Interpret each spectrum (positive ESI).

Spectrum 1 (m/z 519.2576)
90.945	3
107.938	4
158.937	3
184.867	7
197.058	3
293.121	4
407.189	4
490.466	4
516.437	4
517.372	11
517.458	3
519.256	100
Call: Ion formula probably C27H34F3N4O3+. This scan alone may not settle the call. Retention time: 7.5 min.

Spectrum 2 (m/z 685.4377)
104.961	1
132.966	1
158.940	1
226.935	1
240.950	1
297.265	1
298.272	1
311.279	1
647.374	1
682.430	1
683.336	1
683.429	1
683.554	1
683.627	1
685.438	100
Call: Ion formula C42H63NaO4P+; adduct and structure open. This ion alone may not settle the call. Retention time: 7.9 min.

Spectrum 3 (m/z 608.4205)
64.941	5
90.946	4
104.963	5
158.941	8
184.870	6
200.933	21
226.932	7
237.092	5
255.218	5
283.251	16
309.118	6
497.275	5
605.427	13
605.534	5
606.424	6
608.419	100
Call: Ion formula probably C31H64NO6P2+. This scan alone may not settle the call. Retention time: 8.0 min.

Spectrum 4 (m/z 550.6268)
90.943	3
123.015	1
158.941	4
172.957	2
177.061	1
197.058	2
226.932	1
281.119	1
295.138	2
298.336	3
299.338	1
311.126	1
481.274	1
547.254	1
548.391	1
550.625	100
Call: Reads as inorganic or metal-containing ion. This scan alone may not settle the call. Retention time: 8.0 min.

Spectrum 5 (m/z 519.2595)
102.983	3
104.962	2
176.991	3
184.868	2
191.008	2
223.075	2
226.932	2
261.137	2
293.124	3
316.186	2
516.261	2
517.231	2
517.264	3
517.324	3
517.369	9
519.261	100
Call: Ion formula probably C27H34F3N4O3+. This scan alone may not settle the call. Retention time: 8.1 min.

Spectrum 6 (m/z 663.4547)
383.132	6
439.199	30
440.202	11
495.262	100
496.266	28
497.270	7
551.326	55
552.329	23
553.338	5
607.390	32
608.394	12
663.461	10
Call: Ion formula C42H64O4P+; adduct and structure open. This scan alone may not settle the call. Retention time: 8.4 min.

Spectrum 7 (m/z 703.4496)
90.946	4
158.941	10
172.959	4
226.934	21
240.951	6
293.158	4
383.137	5 = C20H25NaO4P+
439.197	22
440.204	4
495.264	73 = C28H41NaO4P+
496.269	8
551.328	100
552.324	9
607.391	99 = C38H56O4P+ (loss of C4H9NaO)
608.394	9
663.453	71
664.452	5
701.417	8
701.566	4
Call: Ion formula probably C42H65NaO5P+. Retention time: 8.5 min.

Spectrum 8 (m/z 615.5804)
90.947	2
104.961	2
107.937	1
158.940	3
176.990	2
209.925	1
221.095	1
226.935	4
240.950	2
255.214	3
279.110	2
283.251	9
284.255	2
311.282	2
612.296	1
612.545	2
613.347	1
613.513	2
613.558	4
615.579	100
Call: Reads as inorganic or metal-containing ion. Retention time: 8.9 min.

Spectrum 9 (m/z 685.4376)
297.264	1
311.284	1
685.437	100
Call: [M+Na]+ of C42H63O4P, probably Tris(2,4-di-tert-butylphenyl)phosphate, CC(C)(C)c1ccc(OP(=O)(Oc2ccc(C(C)(C)C)cc2C(C)(C)C)Oc2ccc(C(C)(C)C)cc2C(C)(C)C)c(C(C)(C)C)c1. This ion alone may not settle the call. Retention time: 8.9 min.

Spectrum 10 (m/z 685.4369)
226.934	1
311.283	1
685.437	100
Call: [M+Na]+ of C42H63O4P, probably Tris(2,4-di-tert-butylphenyl)phosphate, CC(C)(C)c1ccc(OP(=O)(Oc2ccc(C(C)(C)C)cc2C(C)(C)C)Oc2ccc(C(C)(C)C)cc2C(C)(C)C)c(C(C)(C)C)c1. Likely class: Organic phosphoric acids and derivatives. This ion alone may not settle the call. Retention time: 8.9 min.

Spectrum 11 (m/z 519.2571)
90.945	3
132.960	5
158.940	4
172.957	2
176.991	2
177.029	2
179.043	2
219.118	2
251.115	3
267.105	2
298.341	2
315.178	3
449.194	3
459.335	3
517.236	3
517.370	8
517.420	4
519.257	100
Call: Ion formula probably C27H34F3N4O3+. This scan alone may not settle the call. Retention time: 8.9 min.

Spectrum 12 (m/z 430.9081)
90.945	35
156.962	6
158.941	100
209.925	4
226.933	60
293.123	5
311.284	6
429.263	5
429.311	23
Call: Reads as inorganic or metal-containing ion. Retention time: 9.0 min.

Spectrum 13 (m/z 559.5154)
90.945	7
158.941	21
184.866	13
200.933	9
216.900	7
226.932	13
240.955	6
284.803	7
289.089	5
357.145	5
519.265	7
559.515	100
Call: Reads as inorganic or metal-containing ion. Retention time: 9.2 min.

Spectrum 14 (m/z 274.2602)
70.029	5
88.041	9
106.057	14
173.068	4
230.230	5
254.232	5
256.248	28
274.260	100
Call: Precursor loses H2O to 256.248. Low-mass fragments fit 70.029 C3H4NO+. No formula scored well. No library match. Retention time: 9.3 min.

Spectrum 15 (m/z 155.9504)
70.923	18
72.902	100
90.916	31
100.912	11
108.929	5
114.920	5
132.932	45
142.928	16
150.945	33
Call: Reads as inorganic or metal-containing ion. Retention time: 9.5 min.

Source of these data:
Organism: Staphylococcus sp.
Acquired on: impact HD
Medium: TSB
Setting: human skin isolate
Extract: SPE HLB, 100% MeOH elution
Material: culture extract of skin isolate
Dataset: Human Skin Microbiome Isolates
Repository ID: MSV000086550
